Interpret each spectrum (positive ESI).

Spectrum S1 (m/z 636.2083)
147.044 [7] C9H7O2+, 175.039 [18] C10H7O3+, 193.049 [18] C10H9O4+, 207.065 [100] C11H11O4+, 303.065 [4]
363.086 [13] C21H15O6+, 381.098 [5] C21H17O7+
Interpretation: C33H34NO12+; most likely C33H30O12 as [M+NH4]+. No structure assigned. Confidence 0.87. Elutes at 5.9 min.

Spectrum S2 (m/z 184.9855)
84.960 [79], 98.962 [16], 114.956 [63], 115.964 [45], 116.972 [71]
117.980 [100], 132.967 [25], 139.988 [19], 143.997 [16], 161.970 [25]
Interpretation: Likely inorganic or metal-containing ion. Confidence 0.80. Elutes at 5.9 min.

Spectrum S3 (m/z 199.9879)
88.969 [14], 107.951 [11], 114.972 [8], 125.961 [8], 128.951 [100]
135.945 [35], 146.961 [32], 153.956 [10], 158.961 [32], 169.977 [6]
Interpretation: Likely inorganic or metal-containing ion. Confidence 0.80. Elutes at 5.9 min.

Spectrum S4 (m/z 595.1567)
191.070 [11] C11H11O3+, 229.047 [14] C11H10NaO4+, 230.055 [14] C11H11NaO4+•, 231.063 [15] C11H12NaO4+, 387.084 [22] C21H16NaO6+
388.091 [76] C21H17NaO6+•, 389.099 [62] C21H18NaO6+, 551.169 [8] C31H28NaO8+ loss of CO2, 563.129 [9], 595.156 [100] C32H28NaO10+ precursor
Interpretation: C32H28NaO10+; most likely C32H28O10 as [M+Na]+. No structure assigned. Confidence 0.72. Elutes at 5.9 min.

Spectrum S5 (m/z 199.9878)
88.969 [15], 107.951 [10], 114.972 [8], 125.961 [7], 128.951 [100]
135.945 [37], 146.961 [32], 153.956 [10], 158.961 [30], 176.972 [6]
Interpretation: Likely inorganic or metal-containing ion. Confidence 0.80. Elutes at 6.0 min.

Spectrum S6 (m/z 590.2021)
435.123 [28], 437.139 [27] C28H21O5+, 463.118 [29] C29H19O6+, 465.133 [22] C29H21O6+, 481.127 [49] C29H21O7+
495.145 [23] C30H23O7+ loss of C2H9NO3, 509.122 [32] C30H21O8+ loss of C2H11NO2, 513.153 [32] C30H25O8+ loss of C2H7NO2, 523.139 [16] C31H23O8+ loss of CH9NO2, 541.149 [100] C31H25O9+ loss of CH7NO
Interpretation: C32H32NO10+; most likely C32H28O10 as [M+NH4]+. No structure assigned. This scan alone may not settle the call. Confidence 0.80. Elutes at 6.0 min.

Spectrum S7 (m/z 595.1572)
229.048 [5] C11H10NaO4+, 388.091 [28], 389.099 [100] C21H18NaO6+, 391.114 [5], 595.159 [16] C32H28NaO10+ precursor
Interpretation: Best ion formula, uncertain: C32H28NaO10+. This scan alone may not settle the call. Confidence 0.75. Elutes at 6.1 min.

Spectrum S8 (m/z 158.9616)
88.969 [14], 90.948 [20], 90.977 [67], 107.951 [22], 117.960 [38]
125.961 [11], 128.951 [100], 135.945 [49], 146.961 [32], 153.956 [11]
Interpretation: Likely inorganic or metal-containing ion. Confidence 0.80. Elutes at 6.1 min.

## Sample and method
Source: Stachytarpheta cayennensis
Mass spectrometer: Q Exactive
Material: plant
Latitude and longitude as deposited: 21.64 N, 158.06 W
Method: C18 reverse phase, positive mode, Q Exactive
Extract: methanol-water (4:1)
Data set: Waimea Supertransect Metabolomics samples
